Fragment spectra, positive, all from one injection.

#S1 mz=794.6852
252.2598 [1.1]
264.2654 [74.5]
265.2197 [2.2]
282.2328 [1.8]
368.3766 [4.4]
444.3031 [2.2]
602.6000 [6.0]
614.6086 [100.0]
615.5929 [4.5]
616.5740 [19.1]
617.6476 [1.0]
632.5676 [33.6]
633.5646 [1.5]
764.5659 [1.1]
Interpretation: Composition C48H92NO7+; not identified further. This scan alone may not settle the call. Observed at 1464 s.

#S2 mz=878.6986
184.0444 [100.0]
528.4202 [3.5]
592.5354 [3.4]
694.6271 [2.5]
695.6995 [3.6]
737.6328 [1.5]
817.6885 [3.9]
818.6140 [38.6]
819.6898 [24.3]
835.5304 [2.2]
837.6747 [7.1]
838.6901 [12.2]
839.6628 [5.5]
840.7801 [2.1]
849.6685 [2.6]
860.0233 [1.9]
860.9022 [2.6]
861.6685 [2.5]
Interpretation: Ion formula probably C52H97NO7P+. This scan alone may not settle the call. Observed at 1453 s.

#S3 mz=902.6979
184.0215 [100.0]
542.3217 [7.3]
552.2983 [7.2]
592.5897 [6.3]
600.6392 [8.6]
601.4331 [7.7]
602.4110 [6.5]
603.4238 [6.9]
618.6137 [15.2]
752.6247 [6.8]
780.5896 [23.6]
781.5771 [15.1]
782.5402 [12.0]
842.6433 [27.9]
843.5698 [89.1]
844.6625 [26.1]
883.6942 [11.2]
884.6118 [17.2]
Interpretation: Ion formula probably C54H97NO7P+. This scan alone may not settle the call. Some main peaks are unassigned, so the spectrum may be mixed. Observed at 1430 s.

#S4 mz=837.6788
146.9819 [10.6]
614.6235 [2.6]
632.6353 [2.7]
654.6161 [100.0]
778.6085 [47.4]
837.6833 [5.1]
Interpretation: Probably SM 42:1;O2, C47H95N2O6P, as [M+Na]+. Observed at 1462 s.
Annotated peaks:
m/z 837.6833 C47H95N2NaO6P+ (precursor)
m/z 778.6085 C44H86NNaO6P+ loss of C3H9N
m/z 654.6161 C42H81NNaO2+
m/z 146.9819 C2H5NaO4P+

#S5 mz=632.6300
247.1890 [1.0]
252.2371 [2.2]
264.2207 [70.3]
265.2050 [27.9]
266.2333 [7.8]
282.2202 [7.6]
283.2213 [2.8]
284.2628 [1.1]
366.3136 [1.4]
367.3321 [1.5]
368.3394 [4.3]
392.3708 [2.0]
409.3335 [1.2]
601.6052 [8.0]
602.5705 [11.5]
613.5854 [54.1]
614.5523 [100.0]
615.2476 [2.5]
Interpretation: Composition C42H82NO2+; not identified further. This scan alone may not settle the call. Some main peaks are unassigned, so the spectrum may be mixed. Observed at 1466 s.

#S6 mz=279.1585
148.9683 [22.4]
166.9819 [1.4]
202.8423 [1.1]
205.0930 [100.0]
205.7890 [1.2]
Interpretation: Ion formula probably C16H23O4+. Some main peaks are unassigned, so the spectrum may be mixed. Observed at 1432 s.

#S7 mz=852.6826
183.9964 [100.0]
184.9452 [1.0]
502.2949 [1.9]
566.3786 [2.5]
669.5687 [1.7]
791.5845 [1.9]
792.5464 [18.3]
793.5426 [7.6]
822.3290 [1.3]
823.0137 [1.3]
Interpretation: Ion formula probably C50H95NO7P+. This scan alone may not settle the call. Observed at 1439 s.

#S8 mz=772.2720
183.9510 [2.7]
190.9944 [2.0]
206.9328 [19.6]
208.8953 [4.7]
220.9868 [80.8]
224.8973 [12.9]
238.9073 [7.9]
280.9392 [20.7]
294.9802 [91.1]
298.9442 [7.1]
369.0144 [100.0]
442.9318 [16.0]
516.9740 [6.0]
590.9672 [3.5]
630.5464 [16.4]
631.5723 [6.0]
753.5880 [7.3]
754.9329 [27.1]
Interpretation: Likely siloxane background ion. This scan alone may not settle the call. Observed at 1431 s.

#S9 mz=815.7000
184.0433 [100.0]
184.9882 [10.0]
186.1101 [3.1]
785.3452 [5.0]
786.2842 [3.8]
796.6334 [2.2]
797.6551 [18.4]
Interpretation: Ion formula probably C47H96N2O6P+. Observed at 1424 s.

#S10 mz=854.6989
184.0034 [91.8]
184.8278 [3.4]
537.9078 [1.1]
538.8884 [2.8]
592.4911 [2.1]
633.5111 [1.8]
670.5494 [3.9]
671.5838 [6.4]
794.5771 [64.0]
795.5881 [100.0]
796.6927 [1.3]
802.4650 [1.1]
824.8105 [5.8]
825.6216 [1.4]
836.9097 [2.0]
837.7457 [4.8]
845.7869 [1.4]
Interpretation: Ion formula probably C50H97NO7P+. This scan alone may not settle the call. Some main peaks are unassigned, so the spectrum may be mixed. Observed at 1455 s.

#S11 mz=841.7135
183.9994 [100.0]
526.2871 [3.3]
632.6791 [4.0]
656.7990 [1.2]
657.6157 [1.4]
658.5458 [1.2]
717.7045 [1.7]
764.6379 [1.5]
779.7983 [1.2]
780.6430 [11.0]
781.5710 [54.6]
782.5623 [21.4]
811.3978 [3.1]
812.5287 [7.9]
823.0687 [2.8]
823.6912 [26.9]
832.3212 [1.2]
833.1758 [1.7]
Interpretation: Ion formula probably C49H98N2O6P+. This scan alone may not settle the call. Observed at 1461 s.

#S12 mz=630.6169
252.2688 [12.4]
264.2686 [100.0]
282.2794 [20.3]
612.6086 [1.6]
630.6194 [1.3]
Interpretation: Tentatively the lipid Cer 42:2;O2 (C42H81NO3, [M+H-H2O]+). Observed at 1466 s.
Annotated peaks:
m/z 630.6194 C42H80NO2+ (precursor)
m/z 282.2794 C18H36NO+
m/z 264.2686 C18H34N+
m/z 252.2688 C17H34N+

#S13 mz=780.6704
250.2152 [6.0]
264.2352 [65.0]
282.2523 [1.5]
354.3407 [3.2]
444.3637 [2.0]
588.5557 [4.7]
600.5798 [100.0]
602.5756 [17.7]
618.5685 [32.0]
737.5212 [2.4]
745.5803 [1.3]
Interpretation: Composition C47H90NO7+; not identified further. This scan alone may not settle the call. Observed at 1439 s.

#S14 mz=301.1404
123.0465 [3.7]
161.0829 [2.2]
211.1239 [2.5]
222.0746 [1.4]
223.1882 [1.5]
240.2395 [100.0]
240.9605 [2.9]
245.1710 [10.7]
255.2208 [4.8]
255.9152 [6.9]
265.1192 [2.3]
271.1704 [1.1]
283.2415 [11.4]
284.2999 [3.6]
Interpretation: Composition C16H22NaO4+; not identified further. This ion alone may not settle the call. Some main peaks are unassigned, so the spectrum may be mixed. Observed at 1421 s.

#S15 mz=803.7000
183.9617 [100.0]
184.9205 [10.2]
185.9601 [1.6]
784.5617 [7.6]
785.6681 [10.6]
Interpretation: Composition C46H96N2O6P+; not identified further. This scan alone may not settle the call. Some main peaks are unassigned, so the spectrum may be mixed. Observed at 1448 s.

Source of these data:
Species: Homo sapiens
MS platform: LTQ Velos ETD
Sample: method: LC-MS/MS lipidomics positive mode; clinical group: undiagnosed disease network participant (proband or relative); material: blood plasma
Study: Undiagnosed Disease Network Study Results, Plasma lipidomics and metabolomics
